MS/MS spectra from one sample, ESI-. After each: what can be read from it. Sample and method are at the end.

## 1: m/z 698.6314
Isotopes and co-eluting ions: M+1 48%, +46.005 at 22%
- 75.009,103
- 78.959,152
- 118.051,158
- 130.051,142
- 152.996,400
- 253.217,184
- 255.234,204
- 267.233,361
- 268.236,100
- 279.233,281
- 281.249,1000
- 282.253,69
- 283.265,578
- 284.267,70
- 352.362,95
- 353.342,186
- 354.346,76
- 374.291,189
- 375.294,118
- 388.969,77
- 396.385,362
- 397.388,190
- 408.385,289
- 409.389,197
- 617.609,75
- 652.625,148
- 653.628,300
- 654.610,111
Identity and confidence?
Best ion formula, uncertain: C42H84NO6-. Retention time: 6.8 min. Energy setting: 30.
Peak formulas, by exact mass: 75.009 C2H3O3-; 118.051 C4H8NO3-; 130.051 C5H8NO3-; 253.217 C16H29O2-; 255.234 C16H31O2-; 267.233 C17H31O2-; 279.233 C18H31O2-; 281.249 C18H33O2-; 283.265 C18H35O2-; 353.342 C23H45O2-; 374.291 C20H40NO5-; 396.385 C25H50NO2-; 408.385 C26H50NO2-; 652.625 C41H82NO4-

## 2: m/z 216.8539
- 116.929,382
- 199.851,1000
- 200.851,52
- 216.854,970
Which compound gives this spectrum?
Reads as inorganic or metal-containing ion. Retention time: 6.8 min. Energy setting: 30.

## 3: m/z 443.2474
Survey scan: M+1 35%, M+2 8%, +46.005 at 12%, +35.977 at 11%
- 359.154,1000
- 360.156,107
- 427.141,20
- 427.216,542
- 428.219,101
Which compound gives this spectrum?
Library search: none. Tentative formulas, best first: C23H39O6S- (70% of fragment height). Retention time: 6.7 min. Energy setting: 30.

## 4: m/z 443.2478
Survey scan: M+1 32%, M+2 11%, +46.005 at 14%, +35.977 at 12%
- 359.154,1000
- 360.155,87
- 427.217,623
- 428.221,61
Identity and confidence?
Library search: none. Tentative formulas, best first: C23H39O6S- (67% of fragment height). Retention time: 6.8 min. Energy setting: 30.

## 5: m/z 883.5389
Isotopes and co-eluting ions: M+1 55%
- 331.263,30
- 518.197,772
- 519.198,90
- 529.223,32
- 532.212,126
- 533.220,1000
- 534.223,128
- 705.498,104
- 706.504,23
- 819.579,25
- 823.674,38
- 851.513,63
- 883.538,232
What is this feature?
Best ion formula, uncertain: C55H71N4O6-. Likely class: Tetrapyrroles and derivatives. Retention time: 6.7 min. Energy setting: 30.
Candidates for C55H72N4O6 [M-H]-, with the chance of each: Pheophytin-b, C=Cc1c(C)c2cc3nc(c4c5[nH]c(cc6nc(cc1[nH]2)C(C=O)=C6CC)c(C)c5C(=O)C4C(=O)OC)C(CCC(=O)OCC=C(C)CCCC(C)CCCC(C)CCCC(C)C)C3C, p=0.30; C=CC1=C(C=O)c2cc3[nH]c(c4c5[nH]c(cc6nc(cc1n2)C(C)=C6CC)c(C)c5C(O)=C4C(=O)OC)C(CCC(=O)OCC=C(C)CCCC(C)CCCC(C)CCCC(C)C)C3C, p=0.04; CC=C1C2=CC3=NC4=C(C5=NC(=CC6=NC(=CC(=N2)C1C)C(C(C)=O)=C6C)C(C)C5CCC(=O)OCC=C(C)CCCC(C)CCCC(C)CCCC(C)C)C(C(=O)OC)C(=O)C4=C3C, p=0.04; not listed, p=0.62
Peak formulas, by exact mass: 533.220 C32H29N4O4-; 851.513 C54H67N4O5-; 883.538 C55H71N4O6- precursor

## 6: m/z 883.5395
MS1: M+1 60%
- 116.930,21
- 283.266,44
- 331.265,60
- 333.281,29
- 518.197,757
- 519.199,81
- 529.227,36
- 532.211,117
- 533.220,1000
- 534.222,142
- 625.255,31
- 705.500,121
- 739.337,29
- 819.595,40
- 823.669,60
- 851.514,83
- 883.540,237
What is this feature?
Best ion formula, uncertain: C55H71N4O6-. Retention time: 6.7 min. Energy setting: 30.
Candidates for C55H72N4O6 [M-H]-, with the chance of each: Pheophytin-b, C=Cc1c(C)c2cc3nc(c4c5[nH]c(cc6nc(cc1[nH]2)C(C=O)=C6CC)c(C)c5C(=O)C4C(=O)OC)C(CCC(=O)OCC=C(C)CCCC(C)CCCC(C)CCCC(C)C)C3C, p=0.30; C=CC1=C(C=O)c2cc3[nH]c(c4c5[nH]c(cc6nc(cc1n2)C(C)=C6CC)c(C)c5C(O)=C4C(=O)OC)C(CCC(=O)OCC=C(C)CCCC(C)CCCC(C)CCCC(C)C)C3C, p=0.04; CC=C1C2=CC3=NC4=C(C5=NC(=CC6=NC(=CC(=N2)C1C)C(C(C)=O)=C6C)C(C)C5CCC(=O)OCC=C(C)CCCC(C)CCCC(C)CCCC(C)C)C(C(=O)OC)C(=O)C4=C3C, p=0.04; not listed, p=0.62
Peak formulas, by exact mass: 283.266 C18H35O2-; 331.265 C22H35O2-; 532.211 C32H28N4O4-•; 533.220 C32H29N4O4-; 851.514 C54H67N4O5-; 883.540 C55H71N4O6- precursor

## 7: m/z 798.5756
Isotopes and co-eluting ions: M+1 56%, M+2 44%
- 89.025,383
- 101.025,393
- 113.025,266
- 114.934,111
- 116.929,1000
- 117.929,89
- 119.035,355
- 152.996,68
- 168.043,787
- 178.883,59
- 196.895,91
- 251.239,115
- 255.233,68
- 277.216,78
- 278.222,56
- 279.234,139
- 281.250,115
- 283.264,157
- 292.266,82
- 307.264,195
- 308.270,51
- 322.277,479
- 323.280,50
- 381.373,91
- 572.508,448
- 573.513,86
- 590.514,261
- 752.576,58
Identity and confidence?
Ion formula C44H80NO11-; adduct and structure open. Retention time: 6.8 min. Energy setting: 30.
Peak formulas, by exact mass: 89.025 C3H5O3-; 101.025 C4H5O3-; 113.025 C5H5O3-; 119.035 C4H7O4-; 168.043 C8H8O4-•; 251.239 C17H31O-; 255.233 C16H31O2-; 279.234 C18H31O2-; 281.250 C18H33O2-; 283.264 C18H35O2-; 292.266 C19H34NO-; 307.264 C20H35O2-; 322.277 C20H36NO2-; 572.508 C37H66NO3-

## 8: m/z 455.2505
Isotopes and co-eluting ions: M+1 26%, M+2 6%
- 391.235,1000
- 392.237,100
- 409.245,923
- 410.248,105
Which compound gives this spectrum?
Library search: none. Formula: undetermined. Precursor loses CH2O2 to 409.245, CH2O2 + H2O to 391.235. Retention time: 6.7 min. Energy setting: 30.

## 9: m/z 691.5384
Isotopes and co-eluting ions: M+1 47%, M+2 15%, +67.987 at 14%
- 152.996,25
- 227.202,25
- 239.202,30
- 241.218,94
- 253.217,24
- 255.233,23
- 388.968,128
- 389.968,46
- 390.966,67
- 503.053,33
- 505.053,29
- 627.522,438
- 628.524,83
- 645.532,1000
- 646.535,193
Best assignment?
Reads as inorganic or metal-containing ion. Retention time: 6.8 min. Energy setting: 30.

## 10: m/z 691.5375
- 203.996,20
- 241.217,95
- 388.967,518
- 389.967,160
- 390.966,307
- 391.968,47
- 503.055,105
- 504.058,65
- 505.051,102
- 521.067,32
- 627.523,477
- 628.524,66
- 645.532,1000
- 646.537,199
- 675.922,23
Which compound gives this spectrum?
Reads as inorganic or metal-containing ion. The spectrum may be mixed. Retention time: 6.7 min. Energy setting: 30.

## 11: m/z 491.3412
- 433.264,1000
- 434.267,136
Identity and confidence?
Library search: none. Tentative formulas, best first: C26H51O6S- (73% of fragment height). The spectrum may be mixed. Retention time: 6.7 min. Energy setting: 30.

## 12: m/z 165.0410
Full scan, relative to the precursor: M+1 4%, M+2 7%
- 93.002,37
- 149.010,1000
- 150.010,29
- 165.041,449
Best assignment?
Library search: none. Tentative formulas, best first: C6H13OS2- (77% of fragment height). Retention time: 6.7 min. Energy setting: 30.

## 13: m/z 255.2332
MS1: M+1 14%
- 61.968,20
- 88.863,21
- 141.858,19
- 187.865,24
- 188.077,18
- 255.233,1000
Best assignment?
Best ion formula, uncertain: C16H31O2-. Possibly formed in the source. Retention time: 6.8 min. Energy setting: 30.

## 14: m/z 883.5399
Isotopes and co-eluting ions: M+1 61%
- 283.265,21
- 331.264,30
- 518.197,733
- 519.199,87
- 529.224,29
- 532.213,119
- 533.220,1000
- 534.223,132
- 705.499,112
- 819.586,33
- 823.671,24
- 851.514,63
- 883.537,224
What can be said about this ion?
Best ion formula, uncertain: C55H71N4O6-. Likely class: Tetrapyrroles and derivatives. Retention time: 6.8 min. Energy setting: 30.
Candidates for C55H72N4O6 [M-H]-, with the chance of each: Pheophytin-b, C=Cc1c(C)c2cc3nc(c4c5[nH]c(cc6nc(cc1[nH]2)C(C=O)=C6CC)c(C)c5C(=O)C4C(=O)OC)C(CCC(=O)OCC=C(C)CCCC(C)CCCC(C)CCCC(C)C)C3C, p=0.30; C=CC1=C(C=O)c2cc3[nH]c(c4c5[nH]c(cc6nc(cc1n2)C(C)=C6CC)c(C)c5C(O)=C4C(=O)OC)C(CCC(=O)OCC=C(C)CCCC(C)CCCC(C)CCCC(C)C)C3C, p=0.04; CC=C1C2=CC3=NC4=C(C5=NC(=CC6=NC(=CC(=N2)C1C)C(C(C)=O)=C6C)C(C)C5CCC(=O)OCC=C(C)CCCC(C)CCCC(C)CCCC(C)C)C(C(=O)OC)C(=O)C4=C3C, p=0.04; not listed, p=0.62
Peak formulas, by exact mass: 533.220 C32H29N4O4-; 851.514 C54H67N4O5-; 883.537 C55H71N4O6- precursor

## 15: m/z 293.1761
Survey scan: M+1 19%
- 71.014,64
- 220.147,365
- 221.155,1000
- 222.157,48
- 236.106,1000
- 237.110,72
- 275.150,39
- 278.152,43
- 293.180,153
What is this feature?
[M-H]- of C17H26O4; a weak lead is CC(C)(C)C1=CC(O)(CCC(=O)O)C=C(C(C)(C)C)C1=O or something close to it. Retention time: 6.8 min. Energy setting: 30.
Candidates for C17H26O4 [M-H]-, with the chance of each: CC(C)(C)C1=CC(O)(CCC(=O)O)C=C(C(C)(C)C)C1=O, p=0.40; 2-(3,5-ditert-butyl-4-hydroxyphenoxy)propanoic acid, CC(Oc1cc(C(C)(C)C)c(O)c(C(C)(C)C)c1)C(=O)O, p=0.10; not listed, p=0.50
Peak formulas, by exact mass: 71.014 C3H3O2-; 220.147 C14H20O2-•; 221.155 C14H21O2-; 236.106 C13H16O4-•; 293.180 C17H25O4- precursor

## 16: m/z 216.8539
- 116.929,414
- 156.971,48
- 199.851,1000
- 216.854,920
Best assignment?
Reads as inorganic or metal-containing ion. This scan alone may not settle the call. Retention time: 6.7 min. Energy setting: 30.

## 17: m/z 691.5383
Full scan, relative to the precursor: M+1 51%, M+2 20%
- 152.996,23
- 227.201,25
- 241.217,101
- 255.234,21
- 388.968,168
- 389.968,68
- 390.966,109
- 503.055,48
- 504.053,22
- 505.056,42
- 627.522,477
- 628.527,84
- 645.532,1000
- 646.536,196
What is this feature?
Reads as inorganic or metal-containing ion. Retention time: 6.7 min. Energy setting: 30.

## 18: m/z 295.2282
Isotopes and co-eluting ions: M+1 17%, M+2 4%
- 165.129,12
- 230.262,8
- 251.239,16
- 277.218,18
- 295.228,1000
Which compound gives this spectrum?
Likely formula C18H32O3 ([M-H]-, ion C18H31O3-). Retention time: 6.8 min. Energy setting: 30.
Peak formulas, by exact mass: 165.129 C11H17O-; 251.239 C17H31O-; 277.218 C18H29O2-; 295.228 C18H31O3- precursor

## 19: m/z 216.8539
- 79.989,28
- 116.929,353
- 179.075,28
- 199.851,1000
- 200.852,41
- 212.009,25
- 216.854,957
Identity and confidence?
Reads as inorganic or metal-containing ion. Retention time: 6.8 min. Energy setting: 30.

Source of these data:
Species: Chryseobacterium timonianum
Acquired on: Thermo Orbitrap Exploris 120
Run details: material: sterilized milk culture; strain: isolate G5; method: negative ion mode; treatment: psychrophilic isolate inoculated, 6.5 C for 10 days; group: psychrophile; chromatography: Reversed phase; ACQUITY UPLC HSS T3 (150 x 2.1mm,1.8um)
Dataset: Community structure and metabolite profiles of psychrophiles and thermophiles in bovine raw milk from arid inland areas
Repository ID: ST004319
